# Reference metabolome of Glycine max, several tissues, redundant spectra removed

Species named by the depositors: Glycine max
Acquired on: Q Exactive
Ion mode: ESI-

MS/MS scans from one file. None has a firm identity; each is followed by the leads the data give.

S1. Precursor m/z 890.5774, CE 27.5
MAIN PEAKS, > 15 %: [78.9591 [O3P-] / 279.2330 [C18H31O2-] / 329.2334 [C18H33O5-] / 745.4670 [C39H70O11P-] / 816.5408 [C43H79NO11P- (loss of C3H6O2)]]
OTHER PEAKS, ≤ 15 %: [152.9960 [C3H6O5P-] / 168.0430 [C4H11NO4P-] / 171.1028 [C9H15O3-] / 211.1342 [C12H19O3-] / 229.1442 [C12H21O4-] / 280.2362 / 817.5404 / 830.5562 [C44H81NO11P- (loss of C2H4O2)]]
Result: A weak lead: PC 36:3;O3, C44H82NO11P, [M+CH3COO]-.

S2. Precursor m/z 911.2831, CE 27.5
MAIN PEAKS, > 15 %: [269.0456 [C15H9O5-]]
OTHER PEAKS, ≤ 15 %: [268.0378 / 270.0489 / 311.0560 [C17H11O6-]]
Result: C41H51O23-; most likely C41H52O23 as [M-H]-. No structure assigned.

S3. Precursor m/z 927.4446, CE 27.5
MAIN PEAKS, > 15 %: [71.0138 [C3H3O2-] / 85.0296 [C4H5O2-] / 87.0087 [C3H3O3-] / 89.0244 [C3H5O3-] / 101.0244 [C4H5O3-] / 113.0244 [C5H5O3-] / 119.0345 [C4H7O4-] / 125.0241 [C6H5O3-] / 143.0349 [C6H7O4-] / 161.0453 [C6H9O5-] / 179.0561 [C6H11O6-] / 221.0671 [C8H13O7-] / 279.2335 [C18H31O2-] / 341.1090 [C12H21O11-] / 383.1199 [C14H23O12-] / 647.2054 [C24H39O20-] / 665.2175]
OTHER PEAKS, ≤ 15 %: [72.9930 [C2HO3-] / 73.0294 [C3H5O2-] / 95.0136 [C5H3O2-] / 97.0293 [C5H5O2-] / 99.0084 [C4H3O3-] / 131.0350 [C5H7O4-] / 203.0562 [C8H11O6-] / 235.0813 [C9H15O7-] / 397.1355 [C15H25O12-] / 467.1407 [C18H27O14-] / 485.1499 [C18H29O15-]]
Result: Tentative composition C42H71O22-.

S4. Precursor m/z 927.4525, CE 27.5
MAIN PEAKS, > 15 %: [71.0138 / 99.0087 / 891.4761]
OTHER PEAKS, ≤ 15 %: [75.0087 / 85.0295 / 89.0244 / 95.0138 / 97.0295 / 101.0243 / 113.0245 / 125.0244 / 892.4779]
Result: Mass differences fit HCl to 891.4761. Fragments with one fitting formula: 125.0244 C6H5O3-, 113.0245 C5H5O3-, 99.0087 C4H3O3-, 89.0244 C3H5O3-, 85.0295 C4H5O2-, 75.0087 C2H3O3-, 71.0138 C3H3O2-.

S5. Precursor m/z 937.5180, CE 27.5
MAIN PEAKS, > 15 %: [71.0138 [C3H3O2-] / 85.0295 [C4H5O2-] / 113.0245 [C5H5O3-] / 937.5176 [precursor]]
OTHER PEAKS, ≤ 15 %: [72.9930 [C2HO3-] / 73.0294 [C3H5O2-] / 75.0087 [C2H3O3-] / 83.0137 [C4H3O2-] / 86.0009 / 87.0087 [C3H3O3-] / 87.0450 [C4H7O2-] / 89.0244 [C3H5O3-] / 95.0138 [C5H3O2-] / 99.0087 [C4H3O3-] / 101.0244 [C4H5O3-] / 103.0401 [C4H7O3-] / 112.0167 / 115.0400 [C5H7O3-] / 131.0350 [C5H7O4-] / 139.0036 / 143.0351 [C6H7O4-] / 145.0498 [C6H9O4-] / 157.0145 / 163.0608 / 205.0723 [C8H13O6-] / 463.3584 [C32H47O2-] / 483.3836 [C32H51O3-]]
Result: C49H77O17-; most likely C49H78O17 as [M-H]-. No structure assigned.

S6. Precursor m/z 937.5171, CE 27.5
MAIN PEAKS, > 15 %: [71.0138 [C3H3O2-] / 75.0087 [C2H3O3-] / 85.0295 [C4H5O2-] / 99.0088 [C4H3O3-] / 113.0245 [C5H5O3-] / 937.5165 [precursor]]
OTHER PEAKS, ≤ 15 %: [68.9983 [C3HO2-] / 72.9930 [C2HO3-] / 73.0294 [C3H5O2-] / 83.0138 [C4H3O2-] / 86.0010 / 87.0087 [C3H3O3-] / 87.0452 [C4H7O2-] / 89.0244 [C3H5O3-] / 95.0138 [C5H3O2-] / 101.0243 [C4H5O3-] / 103.0402 [C4H7O3-] / 115.0402 [C5H7O3-] / 119.0351 [C4H7O4-] / 131.0349 [C5H7O4-] / 143.0350 [C6H7O4-] / 145.0506 [C6H9O4-] / 157.0142 [C6H5O5-] / 163.0613 [C6H11O5-] / 205.0716 [C8H13O6-] / 463.3581 [C32H47O2-] / 899.4990 [C46H75O17- (loss of C3H2)] / 919.4730]
Result: C49H77O17-; most likely C49H78O17 as [M-H]-. No structure assigned.

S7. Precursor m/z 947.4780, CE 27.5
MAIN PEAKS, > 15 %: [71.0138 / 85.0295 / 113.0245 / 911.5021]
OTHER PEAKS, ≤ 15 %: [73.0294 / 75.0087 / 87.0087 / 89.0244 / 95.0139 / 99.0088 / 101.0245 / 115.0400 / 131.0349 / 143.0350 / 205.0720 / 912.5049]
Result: Mass differences fit HCl to 911.5021. Fragments with one fitting formula: 143.0350 C6H7O4-, 131.0349 C5H7O4-, 113.0245 C5H5O3-, 99.0088 C4H3O3-, 89.0244 C3H5O3-, 87.0087 C3H3O3-, 85.0295 C4H5O2-, 75.0087 C2H3O3-, 71.0138 C3H3O2-. Possible markers: 113.0245 (hexuronic acid or hexose fragment).

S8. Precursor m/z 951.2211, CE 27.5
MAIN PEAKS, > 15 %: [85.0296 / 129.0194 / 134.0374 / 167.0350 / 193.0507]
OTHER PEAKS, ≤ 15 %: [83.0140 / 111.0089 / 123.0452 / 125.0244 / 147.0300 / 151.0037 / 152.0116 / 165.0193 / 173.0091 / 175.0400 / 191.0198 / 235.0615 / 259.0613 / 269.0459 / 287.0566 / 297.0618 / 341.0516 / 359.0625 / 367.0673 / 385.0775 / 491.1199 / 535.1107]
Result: Fragments with one fitting formula: 173.0091 C6H5O6-, 129.0194 C5H5O4-, 125.0244 C6H5O3-, 123.0452 C7H7O2-, 111.0089 C5H3O3-, 85.0296 C4H5O2-.

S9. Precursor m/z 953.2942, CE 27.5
MAIN PEAKS, > 15 %: [85.0296 [C4H5O2-] / 129.0194 [C5H5O4-] / 134.0373 [C8H6O2-•] / 193.0507 [C10H9O4-]]
OTHER PEAKS, ≤ 15 %: [83.0140 [C4H3O2-] / 111.0088 [C5H3O3-] / 121.0295 [C7H5O2-] / 147.0301 [C5H7O5-] / 153.0558 [C8H9O3-] / 173.0090 [C6H5O6-] / 175.0401 / 191.0199 [C6H7O7-] / 197.0458 [C9H9O5-] / 265.0719 / 327.0722 [C14H15O9-] / 367.0674 [C16H15O10-] / 371.0623 [C15H15O11-] / 389.0728 [C15H17O12-] / 565.1204 [C25H25O15-]]
Result: Tentative composition C43H53O24-.

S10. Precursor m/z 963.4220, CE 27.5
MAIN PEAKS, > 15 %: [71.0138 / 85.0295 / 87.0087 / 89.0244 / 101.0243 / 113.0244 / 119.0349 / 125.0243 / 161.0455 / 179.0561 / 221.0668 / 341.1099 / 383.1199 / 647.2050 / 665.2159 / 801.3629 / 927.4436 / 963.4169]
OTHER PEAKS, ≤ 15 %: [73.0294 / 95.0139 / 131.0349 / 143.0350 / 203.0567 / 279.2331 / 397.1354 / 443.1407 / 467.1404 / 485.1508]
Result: Mass differences fit HCl to 927.4436. Fragments with one fitting formula: 161.0455 C6H9O5-, 143.0350 C6H7O4-, 131.0349 C5H7O4-, 125.0243 C6H5O3-, 119.0349 C4H7O4-, 113.0244 C5H5O3-, 101.0243 C4H5O3-, 95.0139 C5H3O2-, 89.0244 C3H5O3-, 87.0087 C3H3O3-, 85.0295 C4H5O2-, 73.0294 C3H5O2-, 71.0138 C3H3O2-. Possible markers: 161.0455 (hexose fragment), 113.0244 (hexuronic acid or hexose fragment), 89.0244 (lactate).

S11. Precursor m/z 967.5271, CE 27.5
MAIN PEAKS, > 15 %: [71.0138 [C3H3O2-] / 85.0294 [C4H5O2-] / 113.0244 [C5H5O3-] / 967.5272 [precursor]]
OTHER PEAKS, ≤ 15 %: [68.9980 [C3HO2-] / 72.9931 [C2HO3-] / 73.0294 [C3H5O2-] / 75.0086 [C2H3O3-] / 83.0139 [C4H3O2-] / 87.0086 [C3H3O3-] / 87.0451 [C4H7O2-] / 89.0244 [C3H5O3-] / 95.0138 [C5H3O2-] / 99.0087 [C4H3O3-] / 101.0243 [C4H5O3-] / 103.0401 [C4H7O3-] / 112.0166 / 115.0398 [C5H7O3-] / 119.0347 [C4H7O4-] / 131.0349 [C5H7O4-] / 139.0034 / 143.0349 [C6H7O4-] / 145.0504 [C6H9O4-] / 157.0148 [C6H5O5-] / 163.0610 [C6H11O5-] / 205.0717 [C8H13O6-] / 863.4470 / 949.5115 [C50H77O17- (loss of H2O)]]
Result: [M-H]- of C50H80O18; a weak lead is CC(=O)OC1CC(C)(C)CC2C3=CCC4C5(C)CCC(OC6OC(C(=O)O)C(O)C(O)C6OC6OC(CO)C(O)C(O)C6OC6OC(C)C(O)C(O)C6O)C(C)(C)C5CCC4(C)C3(C)CCC12C or something close to it. Likely class: Prenol lipids.

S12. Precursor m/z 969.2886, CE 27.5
MAIN PEAKS, > 15 %: [85.0295 [C4H5O2-] / 129.0194 [C5H5O4-]]
OTHER PEAKS, ≤ 15 %: [71.0138 / 83.0139 [C4H3O2-] / 111.0088 [C5H3O3-] / 121.0295 [C7H5O2-] / 134.0373 [C8H6O2-•] / 147.0300 [C5H7O5-] / 153.0556 [C8H9O3-] / 173.0090 [C6H5O6-] / 191.0198 [C6H7O7-] / 193.0506 [C10H9O4-] / 197.0456 [C9H9O5-] / 209.0302 / 269.0456 [C15H9O5-] / 327.0724 [C14H15O9-] / 365.1822 [C16H29O9-] / 367.0678 [C16H15O10-] / 371.0620 [C15H15O11-] / 385.0778 / 389.0732 [C15H17O12-] / 407.1929 [C18H31O10-] / 565.1196]
Result: Tentative composition C43H53O25-.

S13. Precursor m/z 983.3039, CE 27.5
MAIN PEAKS, > 15 %: [85.0294 [C4H5O2-] / 129.0193 [C5H5O4-] / 197.0455 [C9H9O5-] / 223.0612 [C11H11O5-]]
OTHER PEAKS, ≤ 15 %: [83.0138 [C4H3O2-] / 111.0087 [C5H3O3-] / 121.0294 [C7H5O2-] / 147.0300 [C5H7O5-] / 149.0243 [C8H5O3-] / 153.0556 [C8H9O3-] / 164.0479 [C9H8O3-•] / 173.0089 [C6H5O6-] / 182.0220 / 191.0196 [C6H7O7-] / 265.0717 [C13H13O6-] / 327.0722 [C14H15O9-] / 371.0619 [C15H15O11-] / 389.0731 [C15H17O12-] / 397.0777 [C17H17O11-] / 415.0891 [C17H19O12-] / 595.1323]
Result: Tentative composition C44H55O25-.

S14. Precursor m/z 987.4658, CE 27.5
MAIN PEAKS, > 15 %: [71.0138 [C3H3O2-] / 85.0295 [C4H5O2-] / 87.0087 [C3H3O3-] / 89.0244 [C3H5O3-] / 101.0244 [C4H5O3-] / 113.0245 [C5H5O3-] / 125.0244 [C6H5O3-] / 143.0350 [C6H7O4-] / 179.0562 [C6H11O6-] / 221.0670 [C8H13O7-] / 279.2331 [C18H31O2-] / 383.1199 [C14H23O12-] / 647.2050 [C24H39O20-] / 665.2154 [C24H41O21-] / 927.4461 [C42H71O22- (loss of C2H4O2)]]
OTHER PEAKS, ≤ 15 %: [73.0294 [C3H5O2-] / 95.0138 [C5H3O2-] / 97.0294 [C5H5O2-] / 119.0349 [C4H7O4-] / 161.0456 [C6H9O5-] / 203.0564 [C8H11O6-] / 293.2486 [C19H33O2-] / 323.0984 [C12H19O10-] / 341.1101 / 365.1093 [C14H21O11-] / 467.1404 [C18H27O14-] / 485.1514 [C18H29O15-] / 645.3510 [C32H53O13-]]
Result: Tentative composition C44H75O24-.

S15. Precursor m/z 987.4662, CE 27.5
MAIN PEAKS, > 15 %: [71.0138 [C3H3O2-] / 85.0295 [C4H5O2-] / 87.0087 [C3H3O3-] / 89.0244 [C3H5O3-] / 101.0244 [C4H5O3-] / 113.0245 [C5H5O3-] / 119.0349 [C4H7O4-] / 125.0243 [C6H5O3-] / 143.0350 [C6H7O4-] / 161.0455 [C6H9O5-] / 179.0562 [C6H11O6-] / 221.0669 [C8H13O7-] / 279.2333 [C18H31O2-] / 383.1201 [C14H23O12-] / 647.2053 [C24H39O20-] / 665.2158 [C24H41O21-] / 927.4451 [C42H71O22- (loss of C2H4O2)]]
OTHER PEAKS, ≤ 15 %: [73.0294 [C3H5O2-] / 95.0138 [C5H3O2-] / 97.0295 [C5H5O2-] / 131.0349 [C5H7O4-] / 203.0564 [C8H11O6-] / 341.1095 [C12H21O11-] / 365.1096 [C14H21O11-] / 397.1358 [C15H25O12-] / 467.1411 [C18H27O14-] / 485.1523 / 645.3513]
Result: Tentative composition C44H75O24-.

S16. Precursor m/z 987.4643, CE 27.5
MAIN PEAKS, > 15 %: [71.0138 [C3H3O2-] / 85.0295 [C4H5O2-] / 87.0088 [C3H3O3-] / 89.0244 [C3H5O3-] / 101.0244 [C4H5O3-] / 113.0244 [C5H5O3-] / 125.0243 [C6H5O3-] / 179.0558 [C6H11O6-] / 279.2327 [C18H31O2-] / 365.1085 [C14H21O11-] / 383.1198 [C14H23O12-] / 647.2054 [C24H39O20-] / 665.2155 [C24H41O21-] / 927.4576]
OTHER PEAKS, ≤ 15 %: [73.0295 [C3H5O2-] / 75.0086 [C2H3O3-] / 83.0138 [C4H3O2-] / 97.0295 [C5H5O2-] / 99.0088 [C4H3O3-] / 119.0348 [C4H7O4-] / 143.0350 [C6H7O4-] / 161.0461 [C6H9O5-] / 221.0669 [C8H13O7-] / 235.0818 [C9H15O7-] / 263.0777 [C10H15O8-] / 467.1414 [C18H27O14-] / 485.1516 [C18H29O15-] / 905.4919]
Result: Tentative composition C44H75O24-.

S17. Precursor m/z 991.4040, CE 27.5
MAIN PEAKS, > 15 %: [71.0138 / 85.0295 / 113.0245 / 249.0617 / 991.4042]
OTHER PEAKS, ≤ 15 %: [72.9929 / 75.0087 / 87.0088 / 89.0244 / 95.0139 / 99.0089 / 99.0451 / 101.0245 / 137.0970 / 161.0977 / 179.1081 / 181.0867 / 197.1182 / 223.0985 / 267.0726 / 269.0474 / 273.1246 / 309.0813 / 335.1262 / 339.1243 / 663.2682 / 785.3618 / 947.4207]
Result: Fragments with one fitting formula: 137.0970 C9H13O-, 113.0245 C5H5O3-, 101.0245 C4H5O3-, 99.0451 C5H7O2-, 99.0089 C4H3O3-, 95.0139 C5H3O2-, 89.0244 C3H5O3-, 87.0088 C3H3O3-, 85.0295 C4H5O2-, 75.0087 C2H3O3-, 72.9929 C2HO3-, 71.0138 C3H3O2-. Possible markers: 113.0245 (hexuronic acid or hexose fragment), 89.0244 (lactate).
